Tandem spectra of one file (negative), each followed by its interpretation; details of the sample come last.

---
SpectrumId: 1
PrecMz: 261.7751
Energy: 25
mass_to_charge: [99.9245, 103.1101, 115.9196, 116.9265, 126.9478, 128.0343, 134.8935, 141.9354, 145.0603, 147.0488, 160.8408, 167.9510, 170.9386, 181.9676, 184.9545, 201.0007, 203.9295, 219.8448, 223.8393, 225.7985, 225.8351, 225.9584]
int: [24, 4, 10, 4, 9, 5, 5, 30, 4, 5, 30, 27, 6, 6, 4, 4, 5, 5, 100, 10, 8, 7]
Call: Likely inorganic or metal-containing ion. RT = 0.7 min

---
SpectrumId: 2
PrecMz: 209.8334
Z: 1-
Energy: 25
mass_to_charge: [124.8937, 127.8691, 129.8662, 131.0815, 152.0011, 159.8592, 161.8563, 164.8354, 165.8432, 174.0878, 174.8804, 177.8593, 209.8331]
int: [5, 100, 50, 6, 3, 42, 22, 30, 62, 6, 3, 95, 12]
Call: Likely inorganic or metal-containing ion. RT = 0.7 min

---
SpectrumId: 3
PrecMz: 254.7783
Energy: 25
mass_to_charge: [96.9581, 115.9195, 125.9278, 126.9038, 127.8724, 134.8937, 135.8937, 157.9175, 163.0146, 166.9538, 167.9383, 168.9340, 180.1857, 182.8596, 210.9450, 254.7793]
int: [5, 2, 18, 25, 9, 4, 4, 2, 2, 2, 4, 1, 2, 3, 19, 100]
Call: Likely inorganic or metal-containing ion. RT = 0.7 min

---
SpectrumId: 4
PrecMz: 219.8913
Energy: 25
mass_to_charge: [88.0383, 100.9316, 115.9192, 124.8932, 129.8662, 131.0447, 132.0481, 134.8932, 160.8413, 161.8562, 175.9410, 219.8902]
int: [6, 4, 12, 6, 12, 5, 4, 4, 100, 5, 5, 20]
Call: Likely inorganic or metal-containing ion. The spectrum may be mixed. RT = 0.8 min

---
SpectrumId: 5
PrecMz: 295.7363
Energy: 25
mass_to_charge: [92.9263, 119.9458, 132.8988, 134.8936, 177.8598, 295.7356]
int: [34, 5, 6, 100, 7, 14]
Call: Likely inorganic or metal-containing ion. RT = 0.8 min

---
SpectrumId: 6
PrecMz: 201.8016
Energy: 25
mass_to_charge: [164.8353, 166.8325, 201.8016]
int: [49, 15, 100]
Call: Likely inorganic or metal-containing ion. This scan alone may not settle the call. RT = 0.8 min

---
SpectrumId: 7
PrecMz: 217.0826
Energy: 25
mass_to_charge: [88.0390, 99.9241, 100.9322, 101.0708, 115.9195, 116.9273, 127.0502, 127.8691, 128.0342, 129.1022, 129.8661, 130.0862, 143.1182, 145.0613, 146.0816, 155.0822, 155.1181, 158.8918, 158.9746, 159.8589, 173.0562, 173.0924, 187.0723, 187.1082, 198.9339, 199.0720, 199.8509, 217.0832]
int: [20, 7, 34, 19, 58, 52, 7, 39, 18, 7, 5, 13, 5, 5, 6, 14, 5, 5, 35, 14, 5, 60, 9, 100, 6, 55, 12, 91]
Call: Mass differences fit H2O to 199.0720, CO2 to 173.0924. No confident formula. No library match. The spectrum may be mixed. RT = 0.8 min

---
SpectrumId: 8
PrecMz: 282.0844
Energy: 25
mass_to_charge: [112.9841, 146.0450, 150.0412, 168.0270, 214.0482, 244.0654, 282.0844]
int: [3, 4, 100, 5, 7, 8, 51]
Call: [M-H]- of C10H13N5O5; a weak lead is Guanosine, Nc1nc2c(ncn2C2OC(CO)C(O)C2O)c(=O)[nH]1 or something close to it. RT = 0.8 min.
Structure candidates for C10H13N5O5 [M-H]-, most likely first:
  Guanosine, Nc1nc2c(ncn2C2OC(CO)C(O)C2O)c(=O)[nH]1: 23%
  Crotonoside, Nc1nc(O)nc2c1ncn2C1OC(CO)C(O)C1O: 11%
  Nc1nc2c(ncn2C2(O)COC(CO)C2O)c(=O)[nH]1: 4%
  other: 62%

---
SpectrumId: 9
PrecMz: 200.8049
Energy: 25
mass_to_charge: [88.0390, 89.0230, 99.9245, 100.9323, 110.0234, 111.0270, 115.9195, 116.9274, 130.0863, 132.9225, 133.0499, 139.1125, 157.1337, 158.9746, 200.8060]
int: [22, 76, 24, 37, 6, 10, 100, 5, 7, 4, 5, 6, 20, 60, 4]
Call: Likely inorganic or metal-containing ion. This scan alone may not settle the call. RT = 0.8 min

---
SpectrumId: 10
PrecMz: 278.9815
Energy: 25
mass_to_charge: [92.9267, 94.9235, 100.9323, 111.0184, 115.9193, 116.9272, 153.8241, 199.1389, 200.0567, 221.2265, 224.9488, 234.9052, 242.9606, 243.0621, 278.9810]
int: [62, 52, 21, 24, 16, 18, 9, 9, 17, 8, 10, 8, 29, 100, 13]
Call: No confident formula. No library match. The spectrum may be mixed. RT = 0.8 min

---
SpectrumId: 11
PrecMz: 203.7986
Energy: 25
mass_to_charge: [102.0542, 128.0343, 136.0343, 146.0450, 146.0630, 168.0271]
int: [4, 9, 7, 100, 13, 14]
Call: Likely inorganic or metal-containing ion. This scan alone may not settle the call. RT = 0.8 min

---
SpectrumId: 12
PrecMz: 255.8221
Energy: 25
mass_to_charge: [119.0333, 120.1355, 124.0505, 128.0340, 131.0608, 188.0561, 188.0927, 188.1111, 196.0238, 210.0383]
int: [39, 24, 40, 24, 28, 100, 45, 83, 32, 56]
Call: Likely inorganic or metal-containing ion. This scan alone may not settle the call. RT = 0.8 min

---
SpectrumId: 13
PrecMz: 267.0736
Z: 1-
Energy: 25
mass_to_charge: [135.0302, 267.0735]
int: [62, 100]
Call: Likely Inosine, O=c1nc[nH]c2c1ncn2C1OC(CO)C(O)C1O (C10H12N4O5, [M-H]-). Class: Purine nucleosides. RT = 0.8 min.
Structure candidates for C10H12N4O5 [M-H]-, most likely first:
  Inosine, O=c1nc[nH]c2c1ncn2C1OC(CO)C(O)C1O: 74%
  Allopurinol riboside, OCC1OC(n2ncc3c(O)ncnc32)C(O)C1O: 8%
  2-(hydroxymethyl)-5-(2-hydroxypurin-9-yl)oxolane-3,4-diol, O=c1nc2c(c[nH]1)ncn2C1OC(CO)C(O)C1O: 3%
  other: 15%
Assigned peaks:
  267.0735 C10H11N4O5- precursor
  135.0302 C4H7O5-

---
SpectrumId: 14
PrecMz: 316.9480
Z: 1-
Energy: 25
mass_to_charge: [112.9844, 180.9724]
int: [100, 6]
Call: Probably not a sample metabolite as such: salt cluster ion, C5HO6F6Na2-. RT = 0.8 min

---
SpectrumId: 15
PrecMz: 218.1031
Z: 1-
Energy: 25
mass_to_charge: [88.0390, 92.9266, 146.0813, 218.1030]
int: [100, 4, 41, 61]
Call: Composition C9H16NO5-; not identified further. This scan alone may not settle the call. RT = 0.8 min

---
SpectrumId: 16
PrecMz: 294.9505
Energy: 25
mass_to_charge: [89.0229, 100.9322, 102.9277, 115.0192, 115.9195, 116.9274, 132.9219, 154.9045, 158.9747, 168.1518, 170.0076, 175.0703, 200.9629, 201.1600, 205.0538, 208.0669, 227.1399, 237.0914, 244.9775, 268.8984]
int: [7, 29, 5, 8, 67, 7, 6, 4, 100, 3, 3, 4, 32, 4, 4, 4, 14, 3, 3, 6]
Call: Likely inorganic or metal-containing ion. RT = 0.8 min

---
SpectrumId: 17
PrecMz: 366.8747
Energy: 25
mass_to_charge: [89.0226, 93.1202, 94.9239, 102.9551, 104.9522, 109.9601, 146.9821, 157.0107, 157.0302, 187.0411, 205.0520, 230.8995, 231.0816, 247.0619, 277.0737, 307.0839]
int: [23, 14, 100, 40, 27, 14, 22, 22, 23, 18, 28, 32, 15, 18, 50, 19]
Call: Likely inorganic or metal-containing ion. This scan alone may not settle the call. The spectrum may be mixed. RT = 0.8 min

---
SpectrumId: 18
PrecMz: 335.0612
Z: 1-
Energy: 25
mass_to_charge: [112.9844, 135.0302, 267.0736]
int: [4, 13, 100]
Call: Tentatively Inosine, O=c1nc[nH]c2c1ncn2C1OC(CO)C(O)C1O (C10H12N4O5, [M-H+HCOONa]-). This ion alone may not settle the call. RT = 0.8 min.
Assigned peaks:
  267.0736 C10H11N4O5- loss of CHNaO2

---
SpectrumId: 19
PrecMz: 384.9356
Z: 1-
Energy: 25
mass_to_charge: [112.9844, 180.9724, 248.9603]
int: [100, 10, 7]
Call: Probably not a sample metabolite as such: salt cluster ion, C6O6F9Na2-. RT = 0.8 min

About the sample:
MS platform: Thermo Q Exactive Orbitrap
Run details: run type: pooled QC; method: negative ion mode; chromatography: Reversed phase; ACQUITY UPLC CSH C18 (150 x 2.1mm,1.7um); material: Renal cancer cells (RCC4); sample source: Renal cancer cells (RCC4) Factor Value[Ion
Project: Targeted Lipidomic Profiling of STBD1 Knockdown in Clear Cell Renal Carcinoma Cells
